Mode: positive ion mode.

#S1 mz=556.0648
108.0867: 100
166.1283: 85
117.0911: 82 C6H13O2+
87.0440: 67 C4H7O2+
81.0325: 55 C3H3N3+•
233.1796: 52
115.0755: 35 C6H11O2+
175.1311: 35 C10H17F2+
389.2516: 35
157.1037: 25 C9H14FO+
157.1230: 23 C9H17O2+
447.2972: 21
313.1995: 19
505.3295: 19
158.1247: 18
331.2076: 18
86.9959: 16
172.8596: 16
186.1239: 15 C8H16N3O2+
115.0530: 15
214.1122: 14
270.2814: 14
Identity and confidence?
Best ion formula, uncertain: C22H18Cl2F6N3O3+. This scan alone may not settle the call. Estimated probability 0.84. RT 533 s.
Candidates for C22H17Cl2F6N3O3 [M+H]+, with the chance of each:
- Fluralaner, Cc1cc(C2=NOC(c3cc(Cl)cc(Cl)c3)(C(F)(F)F)C2)ccc1C(=O)NCC(O)=NCC(F)(F)F (0.19)
- other (0.81)

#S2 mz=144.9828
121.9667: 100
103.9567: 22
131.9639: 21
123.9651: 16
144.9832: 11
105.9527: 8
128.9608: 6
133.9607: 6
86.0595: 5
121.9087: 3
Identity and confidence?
Reads as inorganic or metal-containing ion. Estimated probability 0.80. RT 536 s.

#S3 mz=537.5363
282.2813: 100 C18H36NO+
299.3098: 34
537.5353: 24 C34H69N2O2+ precursor
283.2833: 21
281.2964: 17 C18H37N2+
365.1732: 15
108.0881: 10
309.1125: 10
300.3117: 10
254.2549: 9
117.0911: 9 C6H13O2+
99.0810: 9 C6H11O+
87.0441: 8 C4H7O2+
157.1140: 7
477.3068: 5
115.0749: 5 C6H11O2+
421.2338: 5
175.1457: 5 C8H19N2O2+
535.3099: 5
253.0444: 4
271.0457: 4
201.0936: 4
What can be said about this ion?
Best ion formula, uncertain: C34H69N2O2+. Estimated probability 0.58. RT 527 s.
Candidates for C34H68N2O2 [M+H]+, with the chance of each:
- N-[2-(hexadecanoylamino)ethyl]hexadecanamide, CCCCCCCCCCCCCCCC(=O)NCCNC(=O)CCCCCCCCCCCCCCC (0.31)
- other (0.69)

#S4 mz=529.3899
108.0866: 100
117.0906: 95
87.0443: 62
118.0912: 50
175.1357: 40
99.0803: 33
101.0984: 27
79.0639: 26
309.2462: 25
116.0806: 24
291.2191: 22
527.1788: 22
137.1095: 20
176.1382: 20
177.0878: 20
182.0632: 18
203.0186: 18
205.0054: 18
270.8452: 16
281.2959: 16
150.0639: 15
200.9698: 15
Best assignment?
Best ion formula, uncertain: C33H53O5+. This scan alone may not settle the call. Much of the strong signal is not assigned to this ion. RT 524 s.

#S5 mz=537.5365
282.2812: 100 C18H36NO+
281.2951: 20 C18H37N2+
299.3084: 19 C18H39N2O+
537.5370: 14 C34H69N2O2+ precursor
117.0924: 14 C6H13O2+
108.0852: 13
283.2802: 12
365.1710: 9
253.0441: 9
421.2294: 5
422.2294: 5
233.1783: 4
87.0417: 4
166.1290: 4
300.3084: 4
115.0778: 4
157.1234: 3
97.0646: 3
137.1078: 3
535.3313: 3
99.0842: 3
153.0715: 3
Which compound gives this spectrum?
Tentatively N-[2-(hexadecanoylamino)ethyl]hexadecanamide, CCCCCCCCCCCCCCCC(=O)NCCNC(=O)CCCCCCCCCCCCCCC or a related isomer (C34H68N2O2, [M+H]+). Estimated probability 0.62. RT 525 s.
Candidates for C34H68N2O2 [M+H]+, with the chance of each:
- N-[2-(hexadecanoylamino)ethyl]hexadecanamide, CCCCCCCCCCCCCCCC(=O)NCCNC(=O)CCCCCCCCCCCCCCC (0.62)
- other (0.38)

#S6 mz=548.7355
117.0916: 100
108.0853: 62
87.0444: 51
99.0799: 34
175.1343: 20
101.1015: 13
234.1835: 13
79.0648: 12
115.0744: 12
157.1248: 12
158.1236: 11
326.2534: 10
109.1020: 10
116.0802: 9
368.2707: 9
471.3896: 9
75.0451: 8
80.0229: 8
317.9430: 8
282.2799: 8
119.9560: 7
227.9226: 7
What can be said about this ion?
Low-mass fragments fit 109.1020 C8H13+, 87.0444 C4H7O2+, 75.0451 C3H7O2+. RT 533 s.

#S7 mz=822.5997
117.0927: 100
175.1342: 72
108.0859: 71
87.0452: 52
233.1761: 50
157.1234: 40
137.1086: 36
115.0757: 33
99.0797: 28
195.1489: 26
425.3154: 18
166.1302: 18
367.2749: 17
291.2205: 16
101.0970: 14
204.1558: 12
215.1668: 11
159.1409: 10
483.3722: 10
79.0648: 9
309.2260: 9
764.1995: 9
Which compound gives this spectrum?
Low-mass fragments fit 137.1086 C8H13N2+, 117.0927 C6H13O2+, 87.0452 C4H7O2+. RT 531 s.

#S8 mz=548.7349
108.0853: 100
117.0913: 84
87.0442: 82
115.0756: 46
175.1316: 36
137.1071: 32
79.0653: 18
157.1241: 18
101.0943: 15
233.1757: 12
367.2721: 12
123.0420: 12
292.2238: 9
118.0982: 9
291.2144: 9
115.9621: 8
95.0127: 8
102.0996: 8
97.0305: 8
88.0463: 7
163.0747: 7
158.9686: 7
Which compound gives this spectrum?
Low-mass fragments fit 157.1241 C9H17O2+, 118.0982 C4H12N3O+, 95.0127 C5H3O2+, 87.0442 C4H7O2+. RT 534 s.

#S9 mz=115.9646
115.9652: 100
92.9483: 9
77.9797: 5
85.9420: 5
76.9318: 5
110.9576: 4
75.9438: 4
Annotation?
Reads as inorganic or metal-containing ion. This scan alone may not settle the call. Estimated probability 0.78. RT 525 s.

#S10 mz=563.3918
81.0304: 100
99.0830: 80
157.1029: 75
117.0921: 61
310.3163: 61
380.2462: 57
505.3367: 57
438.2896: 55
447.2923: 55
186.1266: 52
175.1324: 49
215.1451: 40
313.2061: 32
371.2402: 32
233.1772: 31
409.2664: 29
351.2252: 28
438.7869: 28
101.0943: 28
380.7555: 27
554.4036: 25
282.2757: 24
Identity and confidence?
Low-mass fragments fit 157.1029 C12H13+, 117.0921 C6H13O2+. RT 537 s.

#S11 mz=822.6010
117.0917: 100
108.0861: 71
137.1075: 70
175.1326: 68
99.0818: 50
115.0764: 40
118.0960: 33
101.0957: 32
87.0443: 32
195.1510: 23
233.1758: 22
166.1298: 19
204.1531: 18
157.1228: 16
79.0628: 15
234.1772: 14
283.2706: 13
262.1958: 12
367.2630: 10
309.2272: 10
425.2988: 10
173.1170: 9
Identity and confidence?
Low-mass fragments fit 137.1075 C8H13N2+, 99.0818 C6H11O+, 87.0443 C4H7O2+. RT 531 s.

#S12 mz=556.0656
117.0914: 100 C6H13O2+
175.1332: 93
108.0851: 72
81.0305: 49
389.2551: 41
99.0801: 40 C6H11O+
186.1269: 40
87.0443: 38 C4H7O2+
447.3002: 37
115.0774: 31
224.1684: 27
137.1085: 27
505.3347: 22
177.1203: 22 C8H15F2N2+
233.1835: 21
166.1279: 20
157.1310: 20
157.0872: 13 C8H13O3+
79.0633: 12
313.2067: 12
506.3456: 12
251.9120: 11
Which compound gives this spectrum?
Best ion formula, uncertain: C22H18Cl2F6N3O3+. This scan alone may not settle the call. Estimated probability 0.86. RT 533 s.
Candidates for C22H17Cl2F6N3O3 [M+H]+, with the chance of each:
- Fluralaner, Cc1cc(C2=NOC(c3cc(Cl)cc(Cl)c3)(C(F)(F)F)C2)ccc1C(=O)NCC(O)=NCC(F)(F)F (0.29)
- other (0.71)

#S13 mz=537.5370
282.2792: 100 C18H36NO+
299.3069: 48 C18H39N2O+
537.5395: 31 C34H69N2O2+ precursor
281.2967: 27 C18H37N2+
365.1722: 20
166.1293: 16
283.2854: 16
117.0926: 15 C6H13O2+
421.2245: 14
300.3103: 12
87.0427: 11
477.2976: 11
108.0868: 9
233.1724: 9
99.0815: 8 C6H11O+
137.1102: 8
309.1097: 6
499.2809: 5
164.0845: 5
447.2962: 5
422.2299: 5
81.0314: 4
What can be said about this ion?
Likely formula C34H68N2O2 ([M+H]+, ion C34H69N2O2+). Class: Fatty Acyls. Estimated probability 0.81. RT 526 s.
Candidates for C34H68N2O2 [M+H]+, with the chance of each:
- N-[2-(hexadecanoylamino)ethyl]hexadecanamide, CCCCCCCCCCCCCCCC(=O)NCCNC(=O)CCCCCCCCCCCCCCC (0.31)
- 2-hexyl-N-[2-(2-hexyldecanoylamino)ethyl]decanamide, CCCCCCCCC(CCCCCC)C(=O)NCCNC(=O)C(CCCCCC)CCCCCCCC (0.05)
- other (0.64)

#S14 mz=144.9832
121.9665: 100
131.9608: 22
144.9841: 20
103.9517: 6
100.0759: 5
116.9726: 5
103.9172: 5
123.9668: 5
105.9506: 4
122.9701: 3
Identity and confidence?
Reads as inorganic or metal-containing ion. Estimated probability 0.80. RT 538 s.

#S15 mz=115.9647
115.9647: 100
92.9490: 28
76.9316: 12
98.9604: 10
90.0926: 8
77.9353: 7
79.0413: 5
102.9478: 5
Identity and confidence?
Reads as inorganic or metal-containing ion. Estimated probability 0.80. RT 527 s.

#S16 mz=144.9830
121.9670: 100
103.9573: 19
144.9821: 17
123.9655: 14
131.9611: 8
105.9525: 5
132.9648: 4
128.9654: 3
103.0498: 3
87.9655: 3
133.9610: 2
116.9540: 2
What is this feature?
Reads as inorganic or metal-containing ion. Estimated probability 0.80. RT 530 s.

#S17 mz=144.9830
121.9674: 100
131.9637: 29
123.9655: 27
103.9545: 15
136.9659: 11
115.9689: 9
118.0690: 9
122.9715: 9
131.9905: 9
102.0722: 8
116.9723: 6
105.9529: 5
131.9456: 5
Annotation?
Reads as inorganic or metal-containing ion. Estimated probability 0.80. RT 532 s.

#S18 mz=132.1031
86.0960: 100 C5H12N+ loss of CH2O2
132.1031: 49 C6H14NO2+ precursor
98.0073: 18
97.0085: 12
100.0148: 12
87.1003: 11
115.9645: 9
118.9688: 9
75.1008: 8
Annotation?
Tentatively Leucine, CC(C)CC(N)C(=O)O or a related isomer (C6H13NO2, [M+H]+). Estimated probability 0.51. RT 530 s.
Candidates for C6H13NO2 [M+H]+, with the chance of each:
- Leucine, CC(C)CC(N)C(=O)O (0.51)
- Isoleucine, CCC(C)C(N)C(=O)O (0.07)
- other (0.42)

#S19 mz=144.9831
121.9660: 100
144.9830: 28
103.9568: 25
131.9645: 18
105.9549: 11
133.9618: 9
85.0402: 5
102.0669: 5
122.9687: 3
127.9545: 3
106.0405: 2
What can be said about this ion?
Likely iron adduct ion: FeC3H7NO2+. Estimated probability 0.95. RT 531 s.

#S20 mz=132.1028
86.0965: 100 C5H12N+ loss of CH2O2
132.1034: 38 C6H14NO2+ precursor
106.0167: 14
97.0106: 14
82.9122: 13
86.0484: 10
87.0467: 10
111.0170: 9
99.0070: 9
89.0016: 9
118.9673: 8
83.9966: 7
98.0081: 7
123.9651: 7
113.0245: 6
117.9602: 6
87.1016: 6
123.9451: 6
90.0012: 5
Identity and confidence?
Likely formula C6H13NO2 ([M+H]+, ion C6H14NO2+). Estimated probability 0.89. RT 531 s.
Candidates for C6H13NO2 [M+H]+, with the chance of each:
- Leucine, CC(C)CC(N)C(=O)O (0.19)
- butylaminomethyl formate, CCCCNCOC=O (0.04)
- Isoleucine, CCC(C)C(N)C(=O)O (0.04)
- other (0.73)

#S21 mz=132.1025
86.0958: 100 C5H12N+ loss of CH2O2
132.1028: 38 C6H14NO2+ precursor
115.9654: 18
106.0153: 16
100.0139: 16
98.0052: 13
121.9632: 13
88.0011: 10
97.0113: 9
109.0185: 8
114.0565: 7
118.0197: 7
87.1010: 7
92.9036: 6
92.9481: 6
117.9570: 5
118.9634: 4
Which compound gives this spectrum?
Tentatively Leucine, CC(C)CC(N)C(=O)O or a related isomer (C6H13NO2, [M+H]+). This scan alone may not settle the call. Estimated probability 0.55. RT 529 s.
Candidates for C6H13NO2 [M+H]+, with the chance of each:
- Leucine, CC(C)CC(N)C(=O)O (0.55)
- Isoleucine, CCC(C)C(N)C(=O)O (0.10)
- other (0.35)

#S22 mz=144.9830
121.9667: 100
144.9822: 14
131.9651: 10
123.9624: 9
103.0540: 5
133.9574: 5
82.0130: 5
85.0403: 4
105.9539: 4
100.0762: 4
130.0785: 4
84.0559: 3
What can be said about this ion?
Reads as inorganic or metal-containing ion. Estimated probability 0.80. RT 539 s.

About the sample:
Source: Homo sapiens
Acquired on: maXis
Preparation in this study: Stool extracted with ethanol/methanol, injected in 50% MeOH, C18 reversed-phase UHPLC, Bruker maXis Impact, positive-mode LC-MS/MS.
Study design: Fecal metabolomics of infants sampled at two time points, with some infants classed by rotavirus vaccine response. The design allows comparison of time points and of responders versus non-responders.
Extract: ethanol extraction
Recent antibiotic use: <1 month
Material: stool
Clinical group: rotavirus vaccine non-responder
Data set: CMI - UVA Fecal Metabolomics 10.11.2018
Accession: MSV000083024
